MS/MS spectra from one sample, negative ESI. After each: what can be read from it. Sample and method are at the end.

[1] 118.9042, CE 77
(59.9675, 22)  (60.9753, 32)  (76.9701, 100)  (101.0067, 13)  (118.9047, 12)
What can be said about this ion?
Reads as inorganic or metal-containing ion. Estimated probability 0.80. Retention time: 1.0 min.

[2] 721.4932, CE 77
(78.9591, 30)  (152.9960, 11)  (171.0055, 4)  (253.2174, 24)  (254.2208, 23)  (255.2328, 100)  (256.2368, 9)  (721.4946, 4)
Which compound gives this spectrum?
Best ion formula, uncertain: C38H72O10P-. Retention time: 1.0 min.

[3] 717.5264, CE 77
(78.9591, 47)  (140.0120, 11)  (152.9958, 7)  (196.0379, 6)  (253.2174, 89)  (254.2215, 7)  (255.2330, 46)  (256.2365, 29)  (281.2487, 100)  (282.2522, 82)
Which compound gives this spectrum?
Likely the lipid PE 34:1 (C39H76NO8P, [M-H]-). The selected precursor is its M+1 isotope peak. Estimated probability 0.79. Retention time: 1.0 min.

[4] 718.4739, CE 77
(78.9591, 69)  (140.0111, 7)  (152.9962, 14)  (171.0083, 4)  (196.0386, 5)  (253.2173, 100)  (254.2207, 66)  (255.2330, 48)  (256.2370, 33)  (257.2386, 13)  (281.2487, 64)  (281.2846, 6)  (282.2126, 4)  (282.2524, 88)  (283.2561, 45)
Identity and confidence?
Best ion formula, uncertain: C38H70O10P-. The spectrum may be mixed. Retention time: 1.1 min.

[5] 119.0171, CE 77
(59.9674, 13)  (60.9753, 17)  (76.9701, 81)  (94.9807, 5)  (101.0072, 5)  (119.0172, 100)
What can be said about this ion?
Best ion formula, uncertain: C4H7O2S-. Estimated probability 0.51. The spectrum may be mixed. Retention time: 1.1 min.
Peak formulas, by exact mass: 60.9753 CHOS-; 76.9701 CHO2S-; 101.0072 C4H5OS-; 119.0172 C4H7O2S- precursor

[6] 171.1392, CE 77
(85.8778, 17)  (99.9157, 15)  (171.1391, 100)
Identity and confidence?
Best ion formula, uncertain: C10H19O2-. A better scan would help confirm this. Retention time: 1.1 min.

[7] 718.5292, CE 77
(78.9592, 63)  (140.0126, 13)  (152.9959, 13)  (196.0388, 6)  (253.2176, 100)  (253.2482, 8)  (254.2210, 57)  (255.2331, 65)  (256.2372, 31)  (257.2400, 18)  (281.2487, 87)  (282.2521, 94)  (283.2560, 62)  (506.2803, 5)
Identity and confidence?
Likely the lipid PE 34:1 (C39H76NO8P, [M-H]-). The selected precursor is its M+2 isotope peak. Estimated probability 0.74. Retention time: 1.1 min.

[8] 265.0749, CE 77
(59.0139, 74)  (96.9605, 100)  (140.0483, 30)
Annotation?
C10H17O6S-; most likely C10H18O6S as [M-H]-. No structure assigned. A better scan would help confirm this. Estimated probability 0.74. Retention time: 1.1 min.
Peak formulas, by exact mass: 59.0139 C2H3O2-; 96.9605 HO4S-; 140.0483 C7H8O3-•

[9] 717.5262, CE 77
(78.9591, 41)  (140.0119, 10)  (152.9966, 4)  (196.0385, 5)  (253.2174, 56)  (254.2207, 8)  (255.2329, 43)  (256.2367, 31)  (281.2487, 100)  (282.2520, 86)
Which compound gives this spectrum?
Likely the lipid PE 34:1 (C39H76NO8P, [M-H]-). The selected precursor is its M+1 isotope peak. Estimated probability 0.79. Retention time: 1.1 min.

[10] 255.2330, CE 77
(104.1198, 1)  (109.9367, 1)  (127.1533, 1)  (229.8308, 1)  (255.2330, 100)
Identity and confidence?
Ion formula C16H31O2-; adduct and structure open. Possibly formed in the source. Retention time: 1.1 min.

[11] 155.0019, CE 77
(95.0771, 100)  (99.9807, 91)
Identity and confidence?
Best ion formula, uncertain: C3H7O5S-. A better scan would help confirm this. Retention time: 1.1 min.

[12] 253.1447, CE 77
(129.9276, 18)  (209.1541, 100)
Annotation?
C14H21O4-; most likely C14H22O4 as [M-H]-. No structure assigned. Estimated probability 0.81. The spectrum may be mixed. Retention time: 1.1 min.
Candidates for C14H22O4 [M-H]-, with the chance of each: C=C1C(=O)OC(CCCCCCCC)C1C(=O)O 0.14; other 0.86
Peak formulas, by exact mass: 209.1541 C13H21O2-

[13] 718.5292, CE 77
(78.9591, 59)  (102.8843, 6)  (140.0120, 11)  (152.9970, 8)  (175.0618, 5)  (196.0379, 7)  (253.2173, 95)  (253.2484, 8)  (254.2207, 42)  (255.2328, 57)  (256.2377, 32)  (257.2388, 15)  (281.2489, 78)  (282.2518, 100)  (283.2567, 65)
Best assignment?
Ion formula C39H75NO8P-; adduct and structure open. Class: Glycerophospholipids. The selected precursor is its M+2 isotope peak. Estimated probability 0.92. Retention time: 1.2 min.

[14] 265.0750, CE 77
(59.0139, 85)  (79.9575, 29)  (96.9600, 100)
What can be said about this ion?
Ion formula C10H17O6S-; adduct and structure open. A better scan would help confirm this. Estimated probability 0.96. Retention time: 1.2 min.
Peak formulas, by exact mass: 59.0139 C2H3O2-; 96.9600 HO4S-

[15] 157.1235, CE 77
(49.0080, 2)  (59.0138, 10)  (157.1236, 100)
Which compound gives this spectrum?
C9H17O2-; most likely C9H18O2 as [M-H]-. No structure assigned. A better scan would help confirm this. Estimated probability 0.77. Retention time: 1.2 min.
Candidates for C9H18O2 [M-H]-, with the chance of each: Heptyl acetate, CCCCCCCOC(C)=O 0.26; other 0.74
Peak formulas, by exact mass: 49.0080 C4H-; 59.0138 C2H3O2-; 157.1236 C9H17O2- precursor

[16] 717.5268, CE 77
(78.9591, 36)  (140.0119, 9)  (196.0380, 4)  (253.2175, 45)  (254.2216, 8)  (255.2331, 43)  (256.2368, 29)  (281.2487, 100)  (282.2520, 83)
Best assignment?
Likely the lipid PE 34:1 (C39H76NO8P, [M-H]-). The selected precursor is its M+1 isotope peak. Estimated probability 0.79. Retention time: 1.2 min.

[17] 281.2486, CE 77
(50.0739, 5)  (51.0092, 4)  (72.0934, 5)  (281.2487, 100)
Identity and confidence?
Ion formula C18H33O2-; adduct and structure open. Possibly formed in the source. Retention time: 1.2 min.

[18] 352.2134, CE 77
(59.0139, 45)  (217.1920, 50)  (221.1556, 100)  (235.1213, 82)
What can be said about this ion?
Ion formula C19H30NO5-; adduct and structure open. A better scan would help confirm this. Estimated probability 0.95. Retention time: 1.2 min.
Candidates for C18H29NO3 [M+HCOO]-, with the chance of each: Fawcettiine (beta-Lofoline), CC(=O)OC1CC2C(O)C(C)CC34C1CCCN3CCCC24 0.12; other 0.88
Peak formulas, by exact mass: 59.0139 C2H3O2-; 221.1556 C14H21O2-; 235.1213 C13H17NO3-•

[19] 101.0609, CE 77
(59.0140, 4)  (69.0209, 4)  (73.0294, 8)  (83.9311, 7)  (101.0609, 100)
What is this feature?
C5H9O2-; most likely C5H10O2 as [M-H]-. No structure assigned. Estimated probability 0.80. Retention time: 1.2 min.
Candidates for C5H10O2 [M-H]-, with the chance of each: 2-methylcyclobutane-1,1-diol, CC1CCC1(O)O 0.37; Pivalic acid, CC(C)(C)C(=O)O 0.25; Ethyl propionate, CCOC(=O)CC 0.07; other 0.31
Peak formulas, by exact mass: 59.0140 C2H3O2-; 73.0294 C3H5O2-; 101.0609 C5H9O2- precursor

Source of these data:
Organism or sample type: Escherichia coli
MS platform: Thermo Orbitrap Exploris 240
Preparation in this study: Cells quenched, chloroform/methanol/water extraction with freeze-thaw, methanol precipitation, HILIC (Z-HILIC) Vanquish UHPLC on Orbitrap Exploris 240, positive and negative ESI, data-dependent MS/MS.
Sample metadata: dose: 4x MIC; time: 0 h; strain: clinical isolate; material: bacterial cell pellet
Title: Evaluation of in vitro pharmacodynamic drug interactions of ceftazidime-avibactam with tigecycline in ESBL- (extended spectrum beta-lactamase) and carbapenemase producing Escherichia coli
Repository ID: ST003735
